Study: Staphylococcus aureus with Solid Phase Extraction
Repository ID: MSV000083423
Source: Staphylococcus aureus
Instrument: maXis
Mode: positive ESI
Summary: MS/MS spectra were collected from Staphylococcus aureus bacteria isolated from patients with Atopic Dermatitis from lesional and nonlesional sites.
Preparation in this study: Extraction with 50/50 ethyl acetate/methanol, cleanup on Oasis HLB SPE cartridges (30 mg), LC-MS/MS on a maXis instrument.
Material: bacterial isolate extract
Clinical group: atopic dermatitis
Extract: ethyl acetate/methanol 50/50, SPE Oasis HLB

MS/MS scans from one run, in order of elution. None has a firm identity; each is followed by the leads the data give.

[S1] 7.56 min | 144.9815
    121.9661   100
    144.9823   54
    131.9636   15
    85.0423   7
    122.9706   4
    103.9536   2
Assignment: Reads as inorganic or metal-containing ion. (p = 0.80)

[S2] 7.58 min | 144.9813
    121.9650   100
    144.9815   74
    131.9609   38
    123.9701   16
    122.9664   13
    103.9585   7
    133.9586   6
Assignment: Reads as inorganic or metal-containing ion. (p = 0.80)

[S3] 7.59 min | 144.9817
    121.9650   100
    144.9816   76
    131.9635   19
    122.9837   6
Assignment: Best ion formula, uncertain: C2H7ClO3P+. Some main peaks are unassigned, so the spectrum may be mixed.

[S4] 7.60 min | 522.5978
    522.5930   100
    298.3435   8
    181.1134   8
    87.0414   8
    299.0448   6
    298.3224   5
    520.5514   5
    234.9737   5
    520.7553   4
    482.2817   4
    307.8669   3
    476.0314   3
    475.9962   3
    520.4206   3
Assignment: Best ion formula, uncertain: C36H76N+. A better scan would help confirm this.

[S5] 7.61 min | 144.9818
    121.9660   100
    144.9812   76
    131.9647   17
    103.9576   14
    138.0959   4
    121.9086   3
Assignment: Reads as inorganic or metal-containing ion. (p = 0.80)

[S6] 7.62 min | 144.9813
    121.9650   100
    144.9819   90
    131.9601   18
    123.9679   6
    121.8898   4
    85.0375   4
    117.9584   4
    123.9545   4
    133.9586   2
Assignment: Composition C5H2N2NaS+; not identified further. A better scan would help confirm this. Some main peaks are unassigned, so the spectrum may be mixed.

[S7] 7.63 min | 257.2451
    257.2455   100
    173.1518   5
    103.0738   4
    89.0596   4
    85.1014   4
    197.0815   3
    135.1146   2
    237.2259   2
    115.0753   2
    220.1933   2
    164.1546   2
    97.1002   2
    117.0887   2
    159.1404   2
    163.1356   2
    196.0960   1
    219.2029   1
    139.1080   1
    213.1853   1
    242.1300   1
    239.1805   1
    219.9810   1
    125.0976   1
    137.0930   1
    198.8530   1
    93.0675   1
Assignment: Ion C16H33O2+, likely [M+H]+ of C16H32O2; structure open.

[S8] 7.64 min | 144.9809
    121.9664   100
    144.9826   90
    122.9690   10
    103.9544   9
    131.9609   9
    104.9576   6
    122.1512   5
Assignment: Reads as inorganic or metal-containing ion. (p = 0.80)

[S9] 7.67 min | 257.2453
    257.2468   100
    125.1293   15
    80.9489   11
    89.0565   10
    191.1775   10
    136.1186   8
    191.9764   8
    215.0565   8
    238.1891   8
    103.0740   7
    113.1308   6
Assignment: Composition C16H33O2+; not identified further. A better scan would help confirm this.

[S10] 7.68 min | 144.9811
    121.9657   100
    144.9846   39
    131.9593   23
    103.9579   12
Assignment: Reads as inorganic or metal-containing ion. (p = 0.80)

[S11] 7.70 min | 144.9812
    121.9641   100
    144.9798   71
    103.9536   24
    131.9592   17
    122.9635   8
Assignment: Reads as inorganic or metal-containing ion. (p = 0.80)

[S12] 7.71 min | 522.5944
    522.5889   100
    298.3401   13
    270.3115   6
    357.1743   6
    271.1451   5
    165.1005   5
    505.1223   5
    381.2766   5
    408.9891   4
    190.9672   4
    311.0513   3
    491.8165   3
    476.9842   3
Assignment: Best ion formula, uncertain: C36H76N+.

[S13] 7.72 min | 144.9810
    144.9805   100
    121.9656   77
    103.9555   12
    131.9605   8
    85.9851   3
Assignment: Reads as inorganic or metal-containing ion. (p = 0.80)

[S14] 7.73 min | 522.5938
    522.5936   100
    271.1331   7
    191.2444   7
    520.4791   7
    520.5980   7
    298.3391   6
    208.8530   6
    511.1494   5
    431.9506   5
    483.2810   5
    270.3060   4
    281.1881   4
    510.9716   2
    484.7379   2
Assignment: Best ion formula, uncertain: C36H76N+. A better scan would help confirm this.

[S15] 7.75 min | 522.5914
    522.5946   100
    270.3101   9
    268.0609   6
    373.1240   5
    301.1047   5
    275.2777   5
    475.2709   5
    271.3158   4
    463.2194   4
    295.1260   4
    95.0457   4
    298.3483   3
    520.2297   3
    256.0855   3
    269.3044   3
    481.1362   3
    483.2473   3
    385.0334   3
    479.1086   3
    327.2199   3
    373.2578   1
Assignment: Best ion formula, uncertain: C36H76N+. A better scan would help confirm this.

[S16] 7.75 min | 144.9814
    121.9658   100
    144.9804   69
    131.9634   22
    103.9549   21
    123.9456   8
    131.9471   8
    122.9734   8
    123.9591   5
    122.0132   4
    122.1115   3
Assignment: Reads as inorganic or metal-containing ion. (p = 0.80)

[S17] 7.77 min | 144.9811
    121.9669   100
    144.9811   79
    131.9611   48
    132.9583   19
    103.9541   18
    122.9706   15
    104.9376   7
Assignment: Reads as inorganic or metal-containing ion. (p = 0.80)

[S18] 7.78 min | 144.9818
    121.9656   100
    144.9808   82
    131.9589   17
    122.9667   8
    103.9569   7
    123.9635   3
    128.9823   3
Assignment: Reads as inorganic or metal-containing ion. (p = 0.80)

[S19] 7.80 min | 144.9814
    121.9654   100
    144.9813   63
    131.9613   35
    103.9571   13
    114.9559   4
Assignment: Reads as inorganic or metal-containing ion. (p = 0.80)
